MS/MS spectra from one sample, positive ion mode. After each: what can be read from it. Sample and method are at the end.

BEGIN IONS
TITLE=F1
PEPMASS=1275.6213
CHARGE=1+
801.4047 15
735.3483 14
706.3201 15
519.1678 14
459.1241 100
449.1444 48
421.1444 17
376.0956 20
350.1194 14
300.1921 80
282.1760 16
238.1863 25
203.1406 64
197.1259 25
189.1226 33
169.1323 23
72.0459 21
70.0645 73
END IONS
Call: Low-mass fragments fit 72.0459 C3H6NO+, 70.0645 C4H8N+. Often a marker: 70.0645 (proline immonium); isomers are possible. It comes off at 25.0 min.

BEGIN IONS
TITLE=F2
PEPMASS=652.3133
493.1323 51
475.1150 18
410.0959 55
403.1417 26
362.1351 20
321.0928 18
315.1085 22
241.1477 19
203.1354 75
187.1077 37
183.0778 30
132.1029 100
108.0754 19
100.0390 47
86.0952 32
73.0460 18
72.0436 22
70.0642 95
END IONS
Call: Low-mass fragments fit 86.0952 C5H12N+, 72.0436 C3H6NO+, 70.0642 C4H8N+. Often a marker: 86.0952 (leucine or isoleucine immonium), 70.0642 (proline immonium); isomers are possible. It comes off at 25.2 min.

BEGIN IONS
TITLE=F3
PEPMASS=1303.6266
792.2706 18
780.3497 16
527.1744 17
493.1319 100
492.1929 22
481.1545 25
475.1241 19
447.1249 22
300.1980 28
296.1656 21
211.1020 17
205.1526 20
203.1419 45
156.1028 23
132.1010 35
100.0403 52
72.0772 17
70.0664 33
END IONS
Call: Low-mass fragments fit 100.0403 C4H6NO2+, 70.0664 C4H8N+. Often a marker: 70.0664 (proline immonium); isomers are possible. It comes off at 25.1 min.

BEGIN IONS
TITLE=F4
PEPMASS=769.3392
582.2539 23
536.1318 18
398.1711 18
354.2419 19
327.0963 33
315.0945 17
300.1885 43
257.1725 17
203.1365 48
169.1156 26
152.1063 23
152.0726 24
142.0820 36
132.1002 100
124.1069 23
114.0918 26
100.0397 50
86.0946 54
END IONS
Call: Low-mass fragments fit 100.0397 C4H6NO2+, 86.0946 C5H12N+. Often a marker: 86.0946 (leucine or isoleucine immonium); isomers are possible. It comes off at 24.9 min.

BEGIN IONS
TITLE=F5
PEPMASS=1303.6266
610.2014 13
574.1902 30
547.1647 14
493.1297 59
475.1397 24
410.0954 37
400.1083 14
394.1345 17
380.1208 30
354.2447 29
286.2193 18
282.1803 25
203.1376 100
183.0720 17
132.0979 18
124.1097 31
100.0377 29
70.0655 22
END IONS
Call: Low-mass fragments fit 70.0655 C4H8N+. Often a marker: 70.0655 (proline immonium); isomers are possible. It comes off at 24.9 min.

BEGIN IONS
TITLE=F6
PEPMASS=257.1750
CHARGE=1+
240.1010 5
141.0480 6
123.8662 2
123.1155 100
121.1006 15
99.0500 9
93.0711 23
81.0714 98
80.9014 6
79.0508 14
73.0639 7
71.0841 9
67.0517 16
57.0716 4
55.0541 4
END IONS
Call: Ion formula probably C14H25O4+. Confidence 0.61. It comes off at 25.3 min.
Peak formulas, by exact mass: 123.1155: C9H15+; 121.1006: C9H13+; 93.0711: C7H9+; 81.0714: C6H9+; 73.0639: C4H9O+; 71.0841: C5H11+; 57.0716: C4H9+

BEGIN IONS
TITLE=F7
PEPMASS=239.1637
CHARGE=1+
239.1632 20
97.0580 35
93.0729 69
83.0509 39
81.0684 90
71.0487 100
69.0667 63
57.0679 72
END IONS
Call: C14H23O3+; most likely C14H22O3 as [M+H]+. No structure assigned. Confidence 0.83. It comes off at 24.8 min.
Structure candidates for C14H22O3 [M+H]+, most likely first: geranyl acetoacetate, CC(=O)CC(=O)OCC=C(C)CCC=C(C)C (0.44); CC1CCC2OC2C1OC1C(C)CCC2OC21 (0.03); something else (0.53)
Peak formulas, by exact mass: 239.1632: precursor; 83.0509: C5H7O+; 81.0684: C6H9+; 71.0487: C4H7O+; 57.0679: C4H9+

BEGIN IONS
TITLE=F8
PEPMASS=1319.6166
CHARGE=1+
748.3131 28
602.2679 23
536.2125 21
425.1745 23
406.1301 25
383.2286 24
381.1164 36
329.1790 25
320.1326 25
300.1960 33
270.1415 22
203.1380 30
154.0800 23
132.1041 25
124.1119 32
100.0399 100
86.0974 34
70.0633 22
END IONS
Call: Low-mass fragments fit 100.0399 C4H6NO2+, 86.0974 C5H12N+, 70.0633 C4H8N+. Often a marker: 86.0974 (leucine or isoleucine immonium), 70.0633 (proline immonium); isomers are possible. It comes off at 24.8 min.

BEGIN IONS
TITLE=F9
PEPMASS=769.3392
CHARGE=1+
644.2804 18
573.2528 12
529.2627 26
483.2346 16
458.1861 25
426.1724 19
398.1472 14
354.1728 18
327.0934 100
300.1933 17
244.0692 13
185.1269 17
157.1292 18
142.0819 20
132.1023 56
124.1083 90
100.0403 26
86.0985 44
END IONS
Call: Low-mass fragments fit 100.0403 C4H6NO2+. It comes off at 24.7 min.

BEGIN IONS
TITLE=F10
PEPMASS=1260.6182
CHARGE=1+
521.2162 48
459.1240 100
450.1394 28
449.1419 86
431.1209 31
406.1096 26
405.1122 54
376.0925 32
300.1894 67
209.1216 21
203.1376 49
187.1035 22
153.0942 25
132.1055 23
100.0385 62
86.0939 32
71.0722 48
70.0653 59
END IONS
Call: Low-mass fragments fit 70.0653 C4H8N+. Often a marker: 70.0653 (proline immonium); isomers are possible. It comes off at 25.4 min.

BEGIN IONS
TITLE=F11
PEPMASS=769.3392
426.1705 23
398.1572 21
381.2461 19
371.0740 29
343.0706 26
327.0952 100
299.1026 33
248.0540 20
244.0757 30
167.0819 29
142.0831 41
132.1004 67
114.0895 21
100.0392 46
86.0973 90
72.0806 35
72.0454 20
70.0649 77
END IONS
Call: Low-mass fragments fit 86.0973 C5H12N+, 72.0806 C4H10N+, 72.0454 C3H6NO+, 70.0649 C4H8N+. Often a marker: 86.0973 (leucine or isoleucine immonium), 70.0649 (proline immonium); isomers are possible. It comes off at 25.0 min.

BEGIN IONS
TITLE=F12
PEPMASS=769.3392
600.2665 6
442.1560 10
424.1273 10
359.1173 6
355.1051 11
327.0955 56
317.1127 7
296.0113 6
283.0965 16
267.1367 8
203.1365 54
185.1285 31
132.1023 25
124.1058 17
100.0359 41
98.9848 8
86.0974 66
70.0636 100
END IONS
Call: Low-mass fragments fit 86.0974 C5H12N+, 70.0636 C4H8N+. Often a marker: 86.0974 (leucine or isoleucine immonium), 70.0636 (proline immonium); isomers are possible. It comes off at 25.2 min.

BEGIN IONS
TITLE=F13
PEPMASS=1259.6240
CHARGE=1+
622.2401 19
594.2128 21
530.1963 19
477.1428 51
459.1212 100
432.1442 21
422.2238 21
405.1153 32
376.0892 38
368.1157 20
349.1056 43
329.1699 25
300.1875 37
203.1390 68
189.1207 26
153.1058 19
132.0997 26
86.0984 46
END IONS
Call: Unassigned. It comes off at 25.4 min.

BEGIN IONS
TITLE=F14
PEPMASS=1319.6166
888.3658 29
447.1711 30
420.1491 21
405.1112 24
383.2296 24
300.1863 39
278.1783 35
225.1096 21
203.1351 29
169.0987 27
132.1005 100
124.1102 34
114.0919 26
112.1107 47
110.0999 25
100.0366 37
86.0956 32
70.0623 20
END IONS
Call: Low-mass fragments fit 112.1107 C7H14N+, 86.0956 C5H12N+. Often a marker: 86.0956 (leucine or isoleucine immonium); isomers are possible. It comes off at 24.8 min.

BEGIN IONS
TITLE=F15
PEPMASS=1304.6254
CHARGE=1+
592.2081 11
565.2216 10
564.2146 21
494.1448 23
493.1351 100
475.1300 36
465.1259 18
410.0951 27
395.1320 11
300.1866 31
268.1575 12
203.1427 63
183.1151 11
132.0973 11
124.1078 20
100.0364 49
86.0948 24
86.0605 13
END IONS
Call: Low-mass fragments fit 86.0948 C5H12N+, 86.0605 C4H8NO+. Often a marker: 86.0948 (leucine or isoleucine immonium); isomers are possible. It comes off at 24.8 min.

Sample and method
Species: Nocardia sp.
Mass spectrometer: 6530A Q-TOF LC/MS
Study design: Extracts of environmental Streptomyces and Nocardia actinobacterial isolates from Mexico were profiled by LC-MS/MS for natural products discovery. The design is a survey of isolates without treatment groups.
Latitude and longitude as deposited: 26.59 N, 102.03 W
Strain: CC216A
Dataset: Mexican Actinobacterial Isolates
